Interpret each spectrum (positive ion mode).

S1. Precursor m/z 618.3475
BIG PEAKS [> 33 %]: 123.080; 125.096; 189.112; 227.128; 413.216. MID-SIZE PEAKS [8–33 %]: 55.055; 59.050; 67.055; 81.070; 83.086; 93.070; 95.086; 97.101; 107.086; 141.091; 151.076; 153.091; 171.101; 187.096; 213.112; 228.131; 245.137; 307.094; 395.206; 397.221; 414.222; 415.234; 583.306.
By mass alone: 107.086 C8H11+, 97.101 C7H13+, 95.086 C7H11+, 93.070 C7H9+, 83.086 C6H11+, 81.070 C6H9+, 67.055 C5H7+, 59.050 C3H7O+, 55.055 C4H7+. Tentative formulas, best first: C30H52NO12+ 0.32. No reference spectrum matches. Eluted at 216 s.

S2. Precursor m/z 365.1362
BIG PEAKS [> 33 %]: 365.137 [C20H22NaO5+ precursor]. MID-SIZE PEAKS [8–33 %]: 55.055 [C4H7+]; 57.070 [C4H9+]; 69.070 [C5H9+]; 81.070 [C6H9+]; 83.086 [C6H11+]; 89.060; 95.086 [C7H11+]; 97.101 [C7H13+]; 105.034 [C7H5O+]; 107.085 [C8H11+]; 109.101 [C8H13+]; 113.096 [C7H13O+]; 125.060 [C7H9O2+]; 125.096 [C8H13O+]; 133.086; 139.075 [C8H11O2+]; 149.060 [C9H9O2+]; 151.097 [C6H15O4+]; 180.989; 183.102 [C10H15O3+]; 197.190; 201.148; 235.037 [C13H8NaO3+]; 243.099 [C13H16NaO3+]; 249.146; 321.110 [C18H18NaO4+ loss of C2H4O]; 329.233.
Best ion formula, uncertain: C20H22NaO5+. A better scan would help confirm this. Eluted at 216 s.

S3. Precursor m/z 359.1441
BIG PEAKS [> 33 %]: 149.060 [C9H9O2+]; 163.075 [C10H11O2+]; 359.147 [C18H24NaO6+ precursor]. MID-SIZE PEAKS [8–33 %]: 74.097; 81.070 [C6H9+]; 91.054 [C7H7+]; 95.086 [C7H11+]; 105.033 [C7H5O+]; 109.101 [C8H13+]; 121.029 [C7H5O2+]; 123.080 [C8H11O+]; 125.096 [C8H13O+]; 137.096 [C9H13O+]; 147.044 [C9H7O2+]; 148.047; 150.063; 165.091 [C10H13O2+]; 179.070 [C10H11O3+]; 183.102 [C10H15O3+]; 237.110 [C11H18NaO4+]. SMALL PEAKS [≤ 8 %]: 59.050 [C3H7O+]; 93.070 [C7H9+]; 99.044 [C5H7O2+]; 99.080 [C6H11O+]; 107.086 [C8H11+]; 119.086 [C9H11+]; 155.107 [C9H15O2+]; 177.091 [C11H13O2+].
Ion C18H24NaO6+, likely [M+Na]+ of C18H24O6; structure open. Eluted at 215 s.

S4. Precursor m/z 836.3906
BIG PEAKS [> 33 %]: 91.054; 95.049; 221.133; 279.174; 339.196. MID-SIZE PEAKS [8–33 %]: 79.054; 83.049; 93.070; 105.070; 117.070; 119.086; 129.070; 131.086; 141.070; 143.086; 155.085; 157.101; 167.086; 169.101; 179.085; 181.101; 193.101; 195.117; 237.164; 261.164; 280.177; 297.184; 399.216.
By mass alone: 169.101 C13H13+, 157.101 C12H13+, 155.085 C12H11+, 143.086 C11H11+, 141.070 C11H9+, 131.086 C10H11+, 129.070 C10H9+, 119.086 C9H11+, 117.070 C9H9+, 105.070 C8H9+, 93.070 C7H9+, 91.054 C7H7+, 79.054 C6H7+. Possible markers: 91.054 (benzyl or tropylium). No formula scored well. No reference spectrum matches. Eluted at 215 s.

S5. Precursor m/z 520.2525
BIG PEAKS [> 33 %]: 59.050 [C3H7O+]; 149.060 [C9H9O2+]. MID-SIZE PEAKS [8–33 %]: 105.034 [C7H5O+]; 117.091 [C6H13O2+]; 150.063; 193.086 [C11H13O3+]. SMALL PEAKS [≤ 8 %]: 67.055 [C5H7+]; 81.070; 93.070; 95.086 [C7H11+]; 97.101 [C7H13+]; 107.086; 109.101 [C8H13+]; 121.101; 123.042; 123.080; 125.096 [C8H13O+]; 133.101; 149.024 [C8H5O3+]; 163.076 [C10H11O2+]; 189.112 [C9H17O4+]; 194.089; 203.143; 278.220; 341.101; 492.404.
Best ion formula, uncertain: C27H38NO9+. Eluted at 215 s.

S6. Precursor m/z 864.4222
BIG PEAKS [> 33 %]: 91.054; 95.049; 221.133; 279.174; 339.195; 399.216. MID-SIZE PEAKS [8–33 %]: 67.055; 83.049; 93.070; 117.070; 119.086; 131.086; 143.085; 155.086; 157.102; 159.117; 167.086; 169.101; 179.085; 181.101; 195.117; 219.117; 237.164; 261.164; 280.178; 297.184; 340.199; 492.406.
By mass alone: 169.101 C13H13+, 159.117 C12H15+, 157.102 C12H13+, 155.086 C12H11+, 143.085 C11H11+, 131.086 C10H11+, 119.086 C9H11+, 117.070 C9H9+, 93.070 C7H9+, 91.054 C7H7+, 67.055 C5H7+. Possible markers: 91.054 (benzyl or tropylium). No formula scored well. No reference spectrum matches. Eluted at 216 s.

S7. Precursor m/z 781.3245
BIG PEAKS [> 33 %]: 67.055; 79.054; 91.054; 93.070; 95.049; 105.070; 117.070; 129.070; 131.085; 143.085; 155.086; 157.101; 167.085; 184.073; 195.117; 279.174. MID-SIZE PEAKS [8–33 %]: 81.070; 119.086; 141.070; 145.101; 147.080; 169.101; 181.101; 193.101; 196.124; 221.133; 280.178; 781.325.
By mass alone: 169.101 C13H13+, 157.101 C12H13+, 155.086 C12H11+, 145.101 C11H13+, 143.085 C11H11+, 141.070 C11H9+, 131.085 C10H11+, 129.070 C10H9+, 119.086 C9H11+, 117.070 C9H9+, 105.070 C8H9+, 93.070 C7H9+, 91.054 C7H7+, 81.070 C6H9+, 79.054 C6H7+, 67.055 C5H7+. Possible markers: 91.054 (benzyl or tropylium). No formula scored well. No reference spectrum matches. Eluted at 216 s.

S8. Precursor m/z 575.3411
BIG PEAKS [> 33 %]: 97.101 [C7H13+]; 125.096 [C8H13O+]; 189.112 [C9H17O4+]; 227.128 [C12H19O4+]; 387.238 [C20H35O7+]. MID-SIZE PEAKS [8–33 %]: 55.055 [C4H7+]; 59.050 [C3H7O+]; 67.055 [C5H7+]; 79.054 [C6H7+]; 81.070 [C6H9+]; 83.086 [C6H11+]; 95.086 [C7H11+]; 101.071; 107.086 [C8H11+]; 109.101 [C8H13+]; 135.080 [C9H11O+]; 143.107 [C8H15O2+]; 153.091 [C9H13O2+]; 171.102 [C9H15O3+]; 190.116; 228.132; 245.138 [C12H21O5+]; 369.228 [C20H33O6+]; 388.241; 397.222 [C21H33O7+]; 415.233 [C21H35O8+]; 539.320 [C29H47O9+ loss of 2 H2O]. SMALL PEAKS [≤ 8 %]: 59.061.
Best ion formula, uncertain: C29H51O11+. Eluted at 217 s.

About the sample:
Organism: Homo sapiens
Instrument: Q Exactive
Time: day 5
Material: oral cavity swab
Method: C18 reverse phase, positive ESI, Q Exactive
Extract: ethanol-water (9:1)
Keywords: SEED, untargeted metabolomics, fecal
Repository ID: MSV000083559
